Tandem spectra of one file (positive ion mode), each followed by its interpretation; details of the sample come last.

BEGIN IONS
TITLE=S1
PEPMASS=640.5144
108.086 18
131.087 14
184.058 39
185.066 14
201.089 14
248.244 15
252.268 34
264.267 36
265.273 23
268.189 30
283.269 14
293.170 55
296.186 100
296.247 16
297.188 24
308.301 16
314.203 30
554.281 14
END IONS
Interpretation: Best ion formula, uncertain: C37H70NO7+. tR 645 s.

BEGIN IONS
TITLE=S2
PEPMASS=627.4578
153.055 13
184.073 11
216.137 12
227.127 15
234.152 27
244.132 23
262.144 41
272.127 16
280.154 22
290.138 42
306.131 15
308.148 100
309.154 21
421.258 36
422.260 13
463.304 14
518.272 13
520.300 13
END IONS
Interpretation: Candidate ion formulas, none certain: C34H63N2O8+ 0.11. tR 539 s.

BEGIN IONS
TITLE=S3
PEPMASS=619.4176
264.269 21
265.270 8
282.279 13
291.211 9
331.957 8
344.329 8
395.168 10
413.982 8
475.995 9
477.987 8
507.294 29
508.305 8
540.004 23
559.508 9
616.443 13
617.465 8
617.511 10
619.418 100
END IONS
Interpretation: Best ion formula, uncertain: C34H60NaO8+. tR 633 s.

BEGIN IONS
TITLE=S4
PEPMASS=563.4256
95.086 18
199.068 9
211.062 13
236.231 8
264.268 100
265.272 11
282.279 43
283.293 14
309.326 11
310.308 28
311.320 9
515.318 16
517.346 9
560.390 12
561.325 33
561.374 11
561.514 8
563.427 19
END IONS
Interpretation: Probably HexCer 23:1;O2, C29H55NO8, as [M+NH4]+. tR 675 s.

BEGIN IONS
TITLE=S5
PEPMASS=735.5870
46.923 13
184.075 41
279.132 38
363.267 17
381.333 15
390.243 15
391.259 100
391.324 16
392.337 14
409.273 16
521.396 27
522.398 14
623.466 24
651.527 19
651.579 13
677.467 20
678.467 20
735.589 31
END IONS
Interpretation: Candidate ion formulas, none certain: C43H79N2O7+ 0.10. tR 710 s.

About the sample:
Source given for the study: Homo sapiens
Instrument: maXis
Study design: Cystic fibrosis bacterial and fungal isolates were grown in artificial sputum medium in plate format and profiled by LC-MS/MS. The design is a collection of isolates with blanks and mixed-culture controls, not a designed comparison.
Preparation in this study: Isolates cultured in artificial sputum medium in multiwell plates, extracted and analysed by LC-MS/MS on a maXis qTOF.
Material: culture
Medium: artificial sputum medium
Project: CF Strains ASM Media
